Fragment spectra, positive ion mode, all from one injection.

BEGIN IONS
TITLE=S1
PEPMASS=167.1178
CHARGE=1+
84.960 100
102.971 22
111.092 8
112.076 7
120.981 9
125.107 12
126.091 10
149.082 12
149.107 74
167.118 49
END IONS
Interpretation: Likely formula C9H14N2O ([M+H]+, ion C9H15N2O+). RT 2.6 min.

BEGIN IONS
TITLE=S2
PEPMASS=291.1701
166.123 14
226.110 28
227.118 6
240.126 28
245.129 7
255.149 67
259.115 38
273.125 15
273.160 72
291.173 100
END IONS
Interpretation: Likely formula C16H22N2O3 ([M+H]+, ion C16H23N2O3+). RT 2.6 min.
Assigned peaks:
291.173: C16H23N2O3+ precursor
273.160: C16H21N2O2+ (H2O lost)
255.149: C16H19N2O+ (2 H2O lost)
245.129: C14H17N2O2+ (C2H6O lost)
240.126: C15H16N2O+•
227.118: C14H15N2O+ (C2H8O2 lost)
226.110: C14H14N2O+•
166.123: C10H16NO+

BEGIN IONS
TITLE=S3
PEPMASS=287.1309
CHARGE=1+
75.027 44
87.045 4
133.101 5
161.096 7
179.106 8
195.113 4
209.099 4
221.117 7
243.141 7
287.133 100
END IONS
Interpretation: Best ion formula, uncertain: C14H23O4S+. RT 2.6 min.
Assigned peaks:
287.133: C14H23O4S+ precursor
243.141: C13H23O2S+ (CO2 lost)
221.117: C13H17O3+ (CH6OS lost)
209.099: C12H17OS+ (C2H6O3 lost)
179.106: C11H15O2+
161.096: C11H13O+
87.045: C4H7O2+
75.027: C3H7S+

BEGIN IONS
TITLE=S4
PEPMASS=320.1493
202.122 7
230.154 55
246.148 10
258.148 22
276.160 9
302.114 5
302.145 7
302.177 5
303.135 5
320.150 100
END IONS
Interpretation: Likely formula C17H21NO5 ([M+H]+, ion C17H22NO5+). RT 2.8 min.
Assigned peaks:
320.150: C17H22NO5+ precursor
276.160: C16H22NO3+ (CO2 lost)
246.148: C15H20NO2+ (C2H2O3 lost)
230.154: C15H20NO+ (C2H2O4 lost)
202.122: C13H16NO+

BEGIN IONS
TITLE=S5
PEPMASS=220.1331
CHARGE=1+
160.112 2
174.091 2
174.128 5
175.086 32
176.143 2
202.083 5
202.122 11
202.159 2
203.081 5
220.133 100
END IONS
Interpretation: Likely formula C13H17NO2 ([M+H]+, ion C13H18NO2+). RT 2.8 min.

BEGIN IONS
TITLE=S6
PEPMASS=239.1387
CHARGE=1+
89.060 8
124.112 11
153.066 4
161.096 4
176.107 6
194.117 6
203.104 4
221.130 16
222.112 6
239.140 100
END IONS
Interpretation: Composition C12H19N2O3+; not identified further. RT 2.8 min.
Assigned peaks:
239.140: C12H19N2O3+ precursor
222.112: C12H16NO3+ (NH3 lost)
194.117: C11H16NO2+ (CH3NO lost)
176.107: C11H14NO+ (CH5NO2 lost)
161.096: C11H13O+ (CH6N2O2 lost)
153.066: C7H9N2O2+ (C5H10O lost)
124.112: C8H14N+

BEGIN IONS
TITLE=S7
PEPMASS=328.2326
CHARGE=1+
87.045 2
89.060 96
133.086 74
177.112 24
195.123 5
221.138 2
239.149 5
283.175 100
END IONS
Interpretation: Tentatively CCOCCOCCOCCOCCOCCOCCO (C14H30O7, [M+NH4]+). Class: Organooxygen compounds. RT 2.8 min.
Candidates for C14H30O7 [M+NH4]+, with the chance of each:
CCOCCOCCOCCOCCOCCOCCO 0.63
none of these 0.37
Assigned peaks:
283.175: C12H27O7+ (C2H7N lost)
239.149: C10H23O6+ (C4H11NO lost)
195.123: C8H19O5+
177.112: C8H17O4+
89.060: C4H9O2+

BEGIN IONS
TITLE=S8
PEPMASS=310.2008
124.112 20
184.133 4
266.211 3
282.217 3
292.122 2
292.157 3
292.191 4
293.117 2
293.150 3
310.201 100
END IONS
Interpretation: Best ion formula, uncertain: C17H28NO4+. RT 2.9 min.
Assigned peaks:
310.201: C17H28NO4+ precursor
292.191: C17H26NO3+ (H2O lost)
266.211: C16H28NO2+ (CO2 lost)
184.133: C10H18NO2+
124.112: C8H14N+

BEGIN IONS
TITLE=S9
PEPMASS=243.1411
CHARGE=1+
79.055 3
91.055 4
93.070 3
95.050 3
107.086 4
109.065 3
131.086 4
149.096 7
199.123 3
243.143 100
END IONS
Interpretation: Best ion formula, uncertain: C13H23O2S+. RT 2.9 min.
Assigned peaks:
243.143: C13H23O2S+ precursor
149.096: C10H13O+ (C3H10OS lost)
131.086: C10H11+
109.065: C7H9O+
107.086: C8H11+
95.050: C6H7O+
93.070: C7H9+
91.055: C7H7+
79.055: C6H7+

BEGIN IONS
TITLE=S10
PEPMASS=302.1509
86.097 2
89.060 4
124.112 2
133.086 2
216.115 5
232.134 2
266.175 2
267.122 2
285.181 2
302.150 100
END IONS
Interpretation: Neutral losses: HCl to 266.175. By mass alone: 124.112 C8H14N+, 89.060 C4H9O2+, 86.097 C5H12N+. No confident formula. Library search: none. RT 2.9 min.

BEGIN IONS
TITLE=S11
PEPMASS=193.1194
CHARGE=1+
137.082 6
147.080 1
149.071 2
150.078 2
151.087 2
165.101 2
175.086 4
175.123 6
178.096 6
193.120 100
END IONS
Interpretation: Best ion formula, uncertain: C8H13N6+. RT 2.9 min.
Assigned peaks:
193.120: C8H13N6+ precursor
178.096: C7H10N6+•
175.086: C8H9N5+•
165.101: C7H11N5+•
150.078: C6H8N5+ (C2H5N lost)
149.071: C6H7N5+•
137.082: C6H9N4+ (C2H4N2 lost)

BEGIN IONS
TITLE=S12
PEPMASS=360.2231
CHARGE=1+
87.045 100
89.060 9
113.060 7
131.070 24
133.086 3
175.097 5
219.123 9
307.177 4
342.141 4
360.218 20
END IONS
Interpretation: By mass alone: 131.070 C6H11O3+, 113.060 C6H9O2+, 89.060 C4H9O2+, 87.045 C4H7O2+. No confident formula. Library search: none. RT 3.0 min.

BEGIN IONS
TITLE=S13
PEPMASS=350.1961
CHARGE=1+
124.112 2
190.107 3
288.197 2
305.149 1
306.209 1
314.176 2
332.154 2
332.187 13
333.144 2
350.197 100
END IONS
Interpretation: Best ion formula, uncertain: C19H28NO5+. This scan alone may not settle the call. RT 3.0 min.
Assigned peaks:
350.197: C19H28NO5+ precursor
332.187: C19H26NO4+ (H2O lost)
314.176: C19H24NO3+ (2 H2O lost)
288.197: C18H26NO2+ (CH2O3 lost)
190.107: C8H16NO4+
124.112: C8H14N+

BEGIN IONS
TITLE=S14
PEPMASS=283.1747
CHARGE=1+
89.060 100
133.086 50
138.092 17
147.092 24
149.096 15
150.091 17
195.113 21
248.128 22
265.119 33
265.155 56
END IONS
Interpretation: By mass alone: 149.096 C10H13O+, 147.092 C9H11N2+, 138.092 C8H12NO+, 89.060 C4H9O2+. No confident formula. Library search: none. RT 3.0 min.

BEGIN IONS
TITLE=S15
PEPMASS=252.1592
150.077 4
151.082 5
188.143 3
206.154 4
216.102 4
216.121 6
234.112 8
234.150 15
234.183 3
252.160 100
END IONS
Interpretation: Likely formula C14H21NO3 ([M+H]+, ion C14H22NO3+). RT 3.0 min.

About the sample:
Source given for the study: environmental samples
Mass spectrometer: Q Exactive
Treatment: xenobiotic mix spike
Setting: coastal seawater pier
Storage ph: 7
Time: 20 h
Dose: 0 ng
Material: seawater extracted on PPL resin
Study: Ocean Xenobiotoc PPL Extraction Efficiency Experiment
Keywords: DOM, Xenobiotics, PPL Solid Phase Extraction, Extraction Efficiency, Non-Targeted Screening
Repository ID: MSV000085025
